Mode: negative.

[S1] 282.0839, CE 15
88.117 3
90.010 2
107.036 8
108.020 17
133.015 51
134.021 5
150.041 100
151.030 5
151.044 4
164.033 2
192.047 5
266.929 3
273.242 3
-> Likely Guanosine, Nc1nc2c(ncn2C2OC(CO)C(O)C2O)c(=O)[nH]1 (C10H13N5O5, [M-H]-). Retention 2.4 min.
Possible structures for C10H13N5O5 [M-H]- (probability): Guanosine, Nc1nc2c(ncn2C2OC(CO)C(O)C2O)c(=O)[nH]1 0.81; something else 0.19
Peak assignments: 108.020 C4H2N3O-

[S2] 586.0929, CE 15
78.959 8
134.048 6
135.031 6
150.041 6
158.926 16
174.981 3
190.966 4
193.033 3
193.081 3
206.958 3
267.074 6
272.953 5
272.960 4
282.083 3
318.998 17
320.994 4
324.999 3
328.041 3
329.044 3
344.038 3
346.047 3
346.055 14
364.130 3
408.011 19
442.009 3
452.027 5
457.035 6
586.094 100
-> C17H26N5O14P2-; most likely C17H27N5O14P2 as [M-H]-. No structure assigned. Retention 2.5 min.
Possible structures for C17H27N5O14P2 [M-H]- (probability): CCOC1OC(COP(=O)(O)OP(=O)(O)OCC2OC(n3cnc4c(N)ncnc43)C(O)C2O)C(O)C1O 0.20; Nc1ncnc2c1ncn2C1OC(COP(=O)(O)OP(=O)(O)OC2CC(CO)C(O)C(O)C2O)C(O)C1O 0.12; Nc1ncnc2c1ncn2C1OC(COP(=O)(O)CP(=O)(O)OC2OC(CO)C(O)C(O)C2O)C(O)C1O 0.04; CC1CC(OP(=O)(O)OP(=O)(O)OCC2OC(n3cnc4c(=O)[nH]c(N)nc43)C(O)C2O)C(O)C(O)C1O 0.04; something else 0.60
Peak assignments: 586.094 precursor; 206.958 C4H2NO7P-•; 190.966 C3H3N3O3P2-•; 150.041 C4H8NO5-; 134.048 C5H4N5-; 78.959 O3P-

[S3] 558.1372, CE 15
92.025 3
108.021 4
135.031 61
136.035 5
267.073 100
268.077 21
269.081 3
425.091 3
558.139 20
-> No annotation. Retention 2.6 min.

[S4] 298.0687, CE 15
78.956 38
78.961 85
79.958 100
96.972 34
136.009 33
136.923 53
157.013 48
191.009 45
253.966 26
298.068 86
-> Ion formula probably C9H17NO8P-. Some main peaks are unassigned, so the spectrum may be mixed. Retention 2.6 min.

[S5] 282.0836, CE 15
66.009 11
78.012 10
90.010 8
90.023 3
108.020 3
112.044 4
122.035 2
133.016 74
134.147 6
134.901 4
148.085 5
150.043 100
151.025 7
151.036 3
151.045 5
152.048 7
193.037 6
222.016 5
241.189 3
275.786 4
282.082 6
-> Likely Guanosine, Nc1nc2c(ncn2C2OC(CO)C(O)C2O)c(=O)[nH]1 (C10H13N5O5, [M-H]-). Class: Purine nucleosides. Retention 2.6 min.
Possible structures for C10H13N5O5 [M-H]- (probability): Guanosine, Nc1nc2c(ncn2C2OC(CO)C(O)C2O)c(=O)[nH]1 0.79; something else 0.21
Peak assignments: 282.082 precursor; 193.037 C7H5N4O3- loss of C3H7NO2; 150.043 C5H4N5O-; 90.010 C4N3-

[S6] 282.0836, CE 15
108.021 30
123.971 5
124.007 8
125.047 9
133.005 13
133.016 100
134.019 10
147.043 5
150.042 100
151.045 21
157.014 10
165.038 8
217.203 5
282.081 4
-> Likely Guanosine, Nc1nc2c(ncn2C2OC(CO)C(O)C2O)c(=O)[nH]1 (C10H13N5O5, [M-H]-). Class: Purine nucleosides. Retention 2.7 min.
Possible structures for C10H13N5O5 [M-H]- (probability): Guanosine, Nc1nc2c(ncn2C2OC(CO)C(O)C2O)c(=O)[nH]1 0.77; something else 0.23
Peak assignments: 157.014 C6H5O5-; 150.042 C5H4N5O-; 125.047 C4H5N4O-; 108.021 C4H2N3O-

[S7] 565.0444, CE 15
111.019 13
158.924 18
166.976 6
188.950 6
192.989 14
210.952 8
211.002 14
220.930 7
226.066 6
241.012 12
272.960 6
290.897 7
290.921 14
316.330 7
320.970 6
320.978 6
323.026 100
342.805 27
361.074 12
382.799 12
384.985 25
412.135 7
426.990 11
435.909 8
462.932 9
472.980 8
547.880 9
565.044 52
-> Precursor loses C6H12O6 to 384.985. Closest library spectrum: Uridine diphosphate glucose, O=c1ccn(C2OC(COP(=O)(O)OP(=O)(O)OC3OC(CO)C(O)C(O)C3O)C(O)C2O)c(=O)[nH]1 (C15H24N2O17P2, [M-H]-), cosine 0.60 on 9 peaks; too weak to name it. Retention 2.7 min.

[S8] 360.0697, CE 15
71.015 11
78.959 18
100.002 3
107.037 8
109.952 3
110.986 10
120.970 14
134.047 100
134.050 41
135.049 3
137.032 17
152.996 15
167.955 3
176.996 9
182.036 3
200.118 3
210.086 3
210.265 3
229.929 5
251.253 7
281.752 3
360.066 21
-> Unknown. Retention 2.7 min.

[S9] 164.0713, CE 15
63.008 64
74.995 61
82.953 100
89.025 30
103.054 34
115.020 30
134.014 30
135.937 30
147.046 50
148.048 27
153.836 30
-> Ion formula probably C9H10NO2-. Some main peaks are unassigned, so the spectrum may be mixed. Retention 2.7 min.

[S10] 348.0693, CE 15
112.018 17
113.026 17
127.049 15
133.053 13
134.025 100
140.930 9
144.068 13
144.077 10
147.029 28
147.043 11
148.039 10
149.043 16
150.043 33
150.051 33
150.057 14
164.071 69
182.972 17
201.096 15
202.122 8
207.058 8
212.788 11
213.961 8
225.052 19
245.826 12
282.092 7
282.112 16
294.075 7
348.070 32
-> Ion formula probably C14H15NNaO8-. This ion alone may not settle the call. Retention 2.7 min.
Peak assignments: 348.070 precursor; 213.961 C4HNNaO8-; 164.071 C7H11NNaO2-; 150.057 C8H8NO2-; 148.039 C6H7NNaO2-; 147.043 C7H8NaO2-; 147.029 C3H8NaO5-; 144.068 C6H10NO3-; 134.025 C7H4NO2-; 133.053 C8H7NO-•; 113.026 C6H4NNa-•

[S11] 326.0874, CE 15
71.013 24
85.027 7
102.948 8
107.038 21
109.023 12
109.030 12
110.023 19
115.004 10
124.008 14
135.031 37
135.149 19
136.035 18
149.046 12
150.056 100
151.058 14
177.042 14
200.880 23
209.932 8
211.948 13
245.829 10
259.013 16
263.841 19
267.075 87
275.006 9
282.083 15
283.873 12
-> Tentatively Acetaminophen glucuronide, CC(=O)Nc1ccc(OC2OC(C(=O)O)C(O)C(O)C2O)cc1 or a related isomer (C14H17NO8, [M-H]-). Retention 2.7 min.
Possible structures for C14H17NO8 [M-H]- (probability): Acetaminophen glucuronide, CC(=O)Nc1ccc(OC2OC(C(=O)O)C(O)C(O)C2O)cc1 0.24; CC(=O)Nc1ccc(OC(=O)C2OC(O)C(O)C(O)C2O)cc1 0.06; Cc1ccc(OC2OC(C(=O)O)C(O)C(O)C2O)c(NC=O)c1 0.03; something else 0.67
Peak assignments: 267.075 C12H13NO6-•; 177.042 C6H9O6-; 150.056 C8H8NO2-; 149.046 C5H9O5-; 115.004 C4H3O4-; 109.030 C6H5O2-; 107.038 C6H5NO-•; 71.013 C3H3O2-

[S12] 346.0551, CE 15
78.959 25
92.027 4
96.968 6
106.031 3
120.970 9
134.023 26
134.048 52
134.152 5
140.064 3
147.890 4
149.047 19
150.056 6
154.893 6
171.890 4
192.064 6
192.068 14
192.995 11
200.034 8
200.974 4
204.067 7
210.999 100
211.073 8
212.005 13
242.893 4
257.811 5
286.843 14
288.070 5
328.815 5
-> The ion is C10H13N5O7P-. Retention 2.7 min.

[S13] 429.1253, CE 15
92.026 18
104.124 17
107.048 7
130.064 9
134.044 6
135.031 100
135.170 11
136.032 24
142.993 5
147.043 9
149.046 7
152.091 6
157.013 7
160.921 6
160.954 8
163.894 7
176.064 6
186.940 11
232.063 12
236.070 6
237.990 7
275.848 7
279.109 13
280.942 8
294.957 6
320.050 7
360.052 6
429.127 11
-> C16H21N4O10-; most likely C16H22N4O10 as [M-H]-. No structure assigned. This scan alone may not settle the call. Retention 2.8 min.
Peak assignments: 429.127 precursor; 232.063 C12H10NO4-; 92.026 C4H2N3-

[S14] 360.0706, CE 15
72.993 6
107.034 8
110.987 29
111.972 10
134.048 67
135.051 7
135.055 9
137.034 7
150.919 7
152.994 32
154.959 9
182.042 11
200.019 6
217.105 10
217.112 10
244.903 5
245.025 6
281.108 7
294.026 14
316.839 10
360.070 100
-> Tentatively COP(=O)(O)OCC1OC(n2cnc3c(N)ncnc32)C(O)C1O (C11H16N5O7P, [M-H]-). Retention 2.8 min.
Peak assignments: 360.070 precursor; 294.026 C6H9N5O7P- loss of C5H6; 107.034 C3H7O4-; 72.993 C2HO3-

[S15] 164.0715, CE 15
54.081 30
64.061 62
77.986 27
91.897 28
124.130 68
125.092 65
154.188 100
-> The ion is C9H10NO2-. This scan alone may not settle the call. Some main peaks are unassigned, so the spectrum may be mixed. Retention 2.8 min.

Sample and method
Instrument: Waters SYNAPT G2-S
